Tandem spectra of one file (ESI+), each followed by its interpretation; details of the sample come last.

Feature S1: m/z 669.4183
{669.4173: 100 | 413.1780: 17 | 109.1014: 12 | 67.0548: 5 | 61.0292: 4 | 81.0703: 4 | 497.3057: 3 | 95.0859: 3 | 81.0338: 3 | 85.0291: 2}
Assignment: C34H62NaO11+; most likely C34H62O11 as [M+Na]+. No structure assigned. Collision energy 27.5.
Peak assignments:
669.4173 = C34H62NaO11+ precursor
413.1780 = C18H30NaO9+
109.1014 = C8H13+
95.0859 = C7H11+
85.0291 = C4H5O2+
81.0703 = C6H9+
81.0338 = C5H5O+
67.0548 = C5H7+
61.0292 = C2H5O2+

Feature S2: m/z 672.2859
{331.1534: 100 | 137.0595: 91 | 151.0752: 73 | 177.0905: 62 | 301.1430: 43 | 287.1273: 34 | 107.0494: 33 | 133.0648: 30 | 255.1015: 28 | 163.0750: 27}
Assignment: C31H46NO15+; most likely C31H42O15 as [M+NH4]+. No structure assigned. Likely class: 2-arylbenzofuran flavonoids. Collision energy 27.5.
Peak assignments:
331.1534 = C19H23O5+
301.1430 = C18H21O4+
287.1273 = C17H19O4+
255.1015 = C16H15O3+
177.0905 = C11H13O2+
163.0750 = C10H11O2+
151.0752 = C9H11O2+
137.0595 = C8H9O2+
133.0648 = C9H9O+
107.0494 = C7H7O+
Structure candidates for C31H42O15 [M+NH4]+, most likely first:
COc1cc(C2Oc3c(OC)cc(CCCO)cc3C2COC2OC(COC3OCC(O)(CO)C3O)C(O)C(O)C2O)ccc1O, p=0.13
something else, p=0.87

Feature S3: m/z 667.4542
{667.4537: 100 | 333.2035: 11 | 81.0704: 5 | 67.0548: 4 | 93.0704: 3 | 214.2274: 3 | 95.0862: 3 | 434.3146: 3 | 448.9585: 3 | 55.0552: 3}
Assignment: By mass alone: 95.0862 C7H11+, 93.0704 C7H9+, 81.0704 C6H9+, 67.0548 C5H7+. Formula: undetermined. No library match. Collision energy 27.5.

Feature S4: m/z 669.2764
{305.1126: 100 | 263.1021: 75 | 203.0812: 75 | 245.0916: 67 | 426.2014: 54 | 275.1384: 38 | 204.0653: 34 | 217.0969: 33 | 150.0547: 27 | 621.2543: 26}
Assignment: Formula: undetermined. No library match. Collision energy 27.5.

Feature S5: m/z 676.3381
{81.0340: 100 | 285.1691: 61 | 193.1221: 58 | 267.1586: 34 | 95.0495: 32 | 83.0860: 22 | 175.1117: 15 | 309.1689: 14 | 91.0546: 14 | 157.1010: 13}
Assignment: Tentative formulas, best first: C28H54NO17+ 0.62. If C28H54NO17+: fragment formulas: 309.1689 C17H25O5+, 285.1691 C15H25O5+, 267.1586 C15H23O4+, 193.1221 C12H17O2+, 175.1117 C12H15O+, 157.1010 C12H13+, 95.0495 C6H7O+, 91.0546 C7H7+, 83.0860 C6H11+, 81.0340 C5H5O+. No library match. Collision energy 27.5.

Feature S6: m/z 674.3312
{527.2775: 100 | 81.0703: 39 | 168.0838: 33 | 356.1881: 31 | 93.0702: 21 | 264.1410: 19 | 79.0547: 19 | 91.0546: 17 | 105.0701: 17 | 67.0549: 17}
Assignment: By mass alone: 105.0701 C8H9+, 93.0702 C7H9+, 91.0546 C7H7+, 81.0703 C6H9+, 79.0547 C6H7+, 67.0549 C5H7+. Possible markers: 91.0546 (benzyl or tropylium). Formula: undetermined. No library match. Collision energy 27.5.

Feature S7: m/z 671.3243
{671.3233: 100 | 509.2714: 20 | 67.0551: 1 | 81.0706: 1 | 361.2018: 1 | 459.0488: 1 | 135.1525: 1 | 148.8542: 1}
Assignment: Best ion formula, uncertain: C31H52NaO14+. Collision energy 27.5.
Peak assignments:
671.3233 = C31H52NaO14+ precursor
509.2714 = C25H42NaO9+
361.2018 = C21H29O5+
81.0706 = C6H9+
67.0551 = C5H7+

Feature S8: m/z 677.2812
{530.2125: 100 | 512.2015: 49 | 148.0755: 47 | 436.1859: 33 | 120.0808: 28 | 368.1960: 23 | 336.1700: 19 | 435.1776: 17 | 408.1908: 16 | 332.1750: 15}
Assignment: By mass alone: 120.0808 C8H10N+. Possible markers: 120.0808 (phenylalanine immonium). Formula: undetermined. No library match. Collision energy 27.5.

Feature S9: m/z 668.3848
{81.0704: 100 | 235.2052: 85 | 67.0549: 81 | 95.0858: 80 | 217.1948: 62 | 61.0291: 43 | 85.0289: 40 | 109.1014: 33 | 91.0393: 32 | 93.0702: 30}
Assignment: Best ion formula, uncertain: C31H58NO14+. Collision energy 27.5.
Peak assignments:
235.2052 = C16H27O+
217.1948 = C16H25+
109.1014 = C8H13+
95.0858 = C7H11+
93.0702 = C7H9+
91.0393 = C3H7O3+
85.0289 = C4H5O2+
81.0704 = C6H9+
67.0549 = C5H7+
61.0291 = C2H5O2+

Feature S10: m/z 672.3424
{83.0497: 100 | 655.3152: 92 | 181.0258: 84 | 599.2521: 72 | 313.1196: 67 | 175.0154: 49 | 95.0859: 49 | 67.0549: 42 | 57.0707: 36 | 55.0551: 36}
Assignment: Best ion formula, uncertain: C33H56NO9P2+. Collision energy 27.5.
Peak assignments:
655.3152 = C33H53O9P2+ (NH3 lost)
599.2521 = C29H45O9P2+ (C4H11N lost)
313.1196 = C15H22O5P+
181.0258 = C5H10O5P+
175.0154 = C6H8O4P+
95.0859 = C7H11+
83.0497 = C5H7O+
67.0549 = C5H7+
57.0707 = C4H9+
55.0551 = C4H7+
Structure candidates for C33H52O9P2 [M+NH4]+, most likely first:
CC(C)(C)c1ccc(OP(=O)(O)OCC2(CO)COP(=O)(Oc3ccc(C(C)(C)C)cc3C(C)(C)C)OC2)c(C(C)(C)C)c1 (in silico), p=0.13
something else, p=0.87

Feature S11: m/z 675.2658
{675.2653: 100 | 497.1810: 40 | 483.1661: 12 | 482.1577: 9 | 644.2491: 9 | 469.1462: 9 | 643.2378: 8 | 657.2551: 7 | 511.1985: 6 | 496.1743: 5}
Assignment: Losses from the precursor: H2O to 657.2551. Tentative formulas, best first: C35H39N4O10+ 0.29. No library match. Collision energy 27.5.

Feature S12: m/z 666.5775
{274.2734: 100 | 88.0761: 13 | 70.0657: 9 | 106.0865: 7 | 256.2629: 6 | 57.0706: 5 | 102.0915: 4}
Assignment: Tentative formulas, best first: C39H76N3O5+ 0.54. If C39H76N3O5+: fragment formulas: 274.2734 C16H36NO2+, 256.2629 C16H34NO+, 106.0865 C4H12NO2+, 88.0761 C4H10NO+, 70.0657 C4H8N+, 57.0706 C4H9+. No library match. Collision energy 27.5.

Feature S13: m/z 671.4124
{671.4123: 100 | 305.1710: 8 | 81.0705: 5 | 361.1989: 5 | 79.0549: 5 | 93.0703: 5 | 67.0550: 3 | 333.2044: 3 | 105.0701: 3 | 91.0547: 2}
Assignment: C37H60NaO9+; most likely C37H60O9 as [M+Na]+. No structure assigned. Collision energy 27.5.
Peak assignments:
671.4123 = C37H60NaO9+ precursor
361.1989 = C19H30NaO5+
333.2044 = C18H30NaO4+
105.0701 = C8H9+
93.0703 = C7H9+
91.0547 = C7H7+
81.0705 = C6H9+
79.0549 = C6H7+
67.0550 = C5H7+

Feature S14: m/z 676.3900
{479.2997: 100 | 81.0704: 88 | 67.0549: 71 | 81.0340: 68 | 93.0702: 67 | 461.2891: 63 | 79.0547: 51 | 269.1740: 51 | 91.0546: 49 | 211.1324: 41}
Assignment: C33H58NO13+; most likely C33H54O13 as [M+NH4]+. No structure assigned. Collision energy 27.5.
Peak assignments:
479.2997 = C27H43O7+
269.1740 = C15H25O4+
211.1324 = C12H19O3+
93.0702 = C7H9+
91.0546 = C7H7+
81.0704 = C6H9+
81.0340 = C5H5O+
79.0547 = C6H7+
67.0549 = C5H7+

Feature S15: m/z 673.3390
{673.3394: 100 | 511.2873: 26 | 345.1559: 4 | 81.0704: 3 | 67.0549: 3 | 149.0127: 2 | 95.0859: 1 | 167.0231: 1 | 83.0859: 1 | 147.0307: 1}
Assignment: Losses from the precursor: C6H10O5 to 511.2873. By mass alone: 81.0704 C6H9+, 67.0549 C5H7+. Formula: undetermined. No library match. Collision energy 27.5.

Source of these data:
Source given for the study: Cycas revoluta
Acquired on: Q Exactive
Project: Reference metabolome of Cycas revoluta, several tissues, redundant spectra removed
